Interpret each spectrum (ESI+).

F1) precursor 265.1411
strong (>30%): 265.141 [C13H22NaO4+ (precursor)] 207.136 [C11H20NaO2+ (loss of C2H2O2)]
medium (5-30%): 181.086 [C10H13O3+ (loss of C3H9NaO)] 247.133 205.122 [C13H17O2+ (loss of H5NaO2)] 219.138 159.117 [C12H15+] 145.101 [C11H13+] 201.127 187.112 [C13H15O+ (loss of H7NaO3)] 119.086 [C9H11+] 173.133 [C13H17+ (loss of H5NaO4)] 123.081 107.086 [C8H11+]
Interpretation: Ion C13H22NaO4+, likely [M+Na]+ of C13H22O4; structure open. This ion alone may not settle the call. Eluted at 7.3 min.

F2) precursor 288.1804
strong (>30%): 189.164 111.081 [C7H11O+]
medium (5-30%): 193.122 [C12H17O2+ (loss of C2H9NO3)] 175.111 [C12H15O+] 109.102 [C8H13+] 95.086 [C7H11+] 165.127 [C11H17O+] 147.117 [C11H15+] 207.174 107.086 [C8H11+] 121.101 211.133 [C12H19O3+ (loss of C2H7NO2)] 133.101 117.055 [C5H9O3+]
Interpretation: Best ion formula, uncertain: C14H26NO5+. Eluted at 7.5 min.
Chance of each structure for C14H22O5 [M+NH4]+: CC(=O)OC1CCC2(C)OC(=O)CCC2OC1(C)C: 0.09; CC(=O)OCC=C(C)C1OC(=O)C(C)(C)C(O)C1C: 0.03; none of these: 0.88

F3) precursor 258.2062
strong (>30%): 223.133 165.091 241.144 123.081 205.122 111.081 [C7H11O+] 195.138 [C12H19O2+ (loss of C2H9NO)]
medium (5-30%): 177.127 [C12H17O+ (loss of C2H11NO2)] 107.086 [C8H11+] 121.101 137.096 [C9H13O+] 125.096 [C8H13O+] 181.122 [C11H17O2+ (loss of C3H11NO)] 95.086 [C7H11+]
Interpretation: Ion C14H28NO3+, likely [M+NH4]+ of C14H24O3; structure open. Eluted at 6.8 min.

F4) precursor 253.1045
strong (>30%): 253.105 [C11H18NaO5+ (precursor)]
medium (5-30%): 123.081 193.122 175.112 235.133 207.138 135.081 [C9H11O+] 107.086 [C8H11+] 133.101 147.117 119.086 [C9H11+] 151.075 [C9H11O2+] 195.102 [C11H15O3+ (loss of H3NaO2)] 109.065 [C7H9O+]
Interpretation: Best ion formula, uncertain: C11H18NaO5+. Eluted at 7.1 min.

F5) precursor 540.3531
strong (>30%): 158.118 [C8H16NO2+]
medium (5-30%): 116.071 [C5H10NO2+] 123.081 98.097 [C6H12N+] 116.107 [C6H14NO+] 113.060 [C6H9O2+]
weak (<5%): 88.076 [C4H10NO+] 482.311 97.065 233.154 87.045
Interpretation: Ion C29H50NO8+, likely [M+H]+ of C29H49NO8; structure open. Likely class: Organooxygen compounds. Eluted at 7.2 min.
Chance of each structure: Erythralosamine, CCC1OC(=O)C(C)C(O)C(C)C(OC2OC(C)CC(N(C)C)C2O)C2(C)CC(C)C3(OC1(C)C=C3C)O2 as [M+H]+: 0.14; CCC1OC(=O)C(C)C(=O)C(C)C(OC2OC(C)CC(N(C)C)C2O)C(C)CC(C)C(=O)C(C)=CC1(C)O as [M+H]+: 0.12; CCC(O)C(C)(O)C1OC(=O)C(C)C(O)C(C)C(OC2OC(C)CC(N(C)C)C2O)C2(C)CC(C)=C(O2)C1C as [M+H-H2O]+: 0.07; none of these: 0.67

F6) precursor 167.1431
strong (>30%): 84.960 123.117 [C9H15+ (loss of C2H4O)]
medium (5-30%): 121.101 167.143 [C11H19O+ (precursor)] 107.086 [C8H11+ (loss of C3H8O)] 81.071 [C6H9+ (loss of C5H10O)] 102.971 125.096 [C8H13O+ (loss of C3H6)] 149.133 [C11H17+ (loss of H2O)] 93.070 [C7H9+ (loss of C4H10O)] 109.065 [C7H9O+ (loss of C4H10)] 109.102 [C8H13+ (loss of C3H6O)] 95.086 [C7H11+ (loss of C4H8O)] 120.981
Interpretation: Ion formula C11H19O+; adduct and structure open. Eluted at 7.5 min.
Chance of each structure for C11H18O [M+H]+: 2,6,6-Trimethyl-1-cyclohexene-1-acetaldehyde, CC1=C(CC=O)C(C)(C)CCC1: 0.24; none of these: 0.76

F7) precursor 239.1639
strong (>30%): 179.107 [C11H15O2+ (loss of C3H8O)] 239.165 [C14H23O3+ (precursor)] 105.034 [C7H5O+] 123.081 163.075 83.086 [C6H11+] 107.086 [C8H11+] 109.102 [C8H13+] 111.081 [C7H11O+] 165.091 [C10H13O2+ (loss of C4H10O)] 119.086 [C9H11+] 137.096 [C9H13O+] 133.101 221.117
Interpretation: Ion C14H23O3+, likely [M+H]+ of C14H22O3; structure open. Eluted at 7.4 min.

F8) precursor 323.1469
strong (>30%): 323.147 [C15H24NaO6+ (precursor)] 121.065 [C8H9O+]
medium (5-30%): 305.175 305.211 287.164 93.070 [C7H9+] 259.169 217.122 [C14H17O2+]
weak (<5%): 159.117 [C12H15+] 107.086 [C8H11+] 305.138 109.065 [C7H9O+] 245.153 123.081
Interpretation: Best ion formula, uncertain: C15H24NaO6+. This ion alone may not settle the call. Eluted at 7.2 min.

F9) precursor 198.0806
strong (>30%): 198.081 [C7H12N5S+ (precursor)]
medium (5-30%): 170.126 91.033 [C2H7N2S+] 83.061 [C4H7N2+] 108.056 [C5H6N3+ (loss of C2H6N2S)]
weak (<5%): 91.055 125.082 [C5H9N4+ (loss of C2H3NS)] 120.089 110.105 156.059 [C6H10N3S+ (loss of CH2N2)] 116.028 [C3H6N3S+ (loss of C4H6N2)] 150.078 [C6H8N5+ (loss of CH4S)] 138.100 152.115
Interpretation: Best ion formula, uncertain: C7H12N5S+. This spectrum alone may not be enough to confirm it. Eluted at 7.7 min.

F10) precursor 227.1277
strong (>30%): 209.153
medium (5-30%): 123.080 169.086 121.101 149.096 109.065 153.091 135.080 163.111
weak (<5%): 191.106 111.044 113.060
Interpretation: Ion C12H19O4+, likely [M+H]+ of C12H18O4; structure open. Much of the strong signal is not assigned to this ion. Eluted at 7.1 min.

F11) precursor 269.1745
strong (>30%): 251.164 181.159 [C12H21O+ (loss of C3H4O3)] 123.081 121.101 233.153 [C15H21O2+ (loss of 2 H2O)] 95.086 [C7H11+] 107.086 [C8H11+] 269.173 [C15H25O4+ (precursor)] 97.065 [C6H9O+] 81.070 [C6H9+] 149.096 [C10H13O+] 93.070 [C7H9+] 109.102 [C8H13+] 223.169
Interpretation: Ion formula C15H25O4+; adduct and structure open. Eluted at 7.7 min.

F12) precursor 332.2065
strong (>30%): 279.159 [C16H23O4+ (loss of 2 H2O + NH3)] 246.149 [C15H20NO2+ (loss of CH10O4)] 314.211 291.121 239.127 [C13H19O4+ (loss of C3H11NO2)] 297.170 [C16H25O5+ (loss of H2O + NH3)] 237.111 314.144 137.096 [C9H13O+] 283.118 181.086 [C10H13O3+] 261.148 [C16H21O3+ (loss of H9NO3)] 251.165 [C15H23O3+ (loss of CH7NO3)] 247.132
Interpretation: Best ion formula, uncertain: C16H30NO6+. Eluted at 6.7 min.

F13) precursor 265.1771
strong (>30%): 265.177 [C14H26NaO3+ (precursor)] 207.136 [C11H20NaO2+ (loss of C3H6O)]
medium (5-30%): 247.133 181.086 219.138 205.122 159.117 [C12H15+] 201.128 187.112 119.086 [C9H11+] 107.086 [C8H11+] 123.081 145.101 [C11H13+] 229.122
Interpretation: Best ion formula, uncertain: C14H26NaO3+. Eluted at 7.3 min.

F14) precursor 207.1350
strong (>30%): 207.136 [C11H20NaO2+ (precursor)] 149.132 [C11H17+ (loss of H3NaO2)]
medium (5-30%): 119.086 [C9H11+ (loss of C2H9NaO2)] 161.132 147.117 [C11H15+ (loss of H5NaO2)] 107.086 [C8H11+] 133.101 189.164 121.101 105.070 [C8H9+] 189.127 123.081 93.070 [C7H9+] 95.086 [C7H11+]
Interpretation: Ion C11H20NaO2+, likely [M+Na]+ of C11H20O2; structure open. This ion alone may not settle the call. Eluted at 7.3 min.

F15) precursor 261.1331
strong (>30%): 129.091 [C7H13O2+] 143.070 [C7H11O3+] 115.039 [C5H7O3+] 111.081 [C7H11O+]
medium (5-30%): 125.060 [C7H9O2+] 97.065 [C6H9O+] 87.045 [C4H7O2+] 175.097 [C8H15O4+ (loss of C4H6O2)] 157.086 [C8H13O3+] 208.141 180.146 79.055 [C6H7+] 87.081 [C5H11O+] 111.044 [C6H7O2+]
Interpretation: Ion C12H21O6+, likely [M+H]+ of C12H20O6; structure open. Eluted at 7.6 min.

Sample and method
Source given for the study: environmental samples
Instrument: Q Exactive
Dose: 100 ng
Time: 20 h
Material: seawater extracted on PPL resin
Setting: coastal seawater pier
Treatment: xenobiotic mix spike
Storage ph: 2
Title: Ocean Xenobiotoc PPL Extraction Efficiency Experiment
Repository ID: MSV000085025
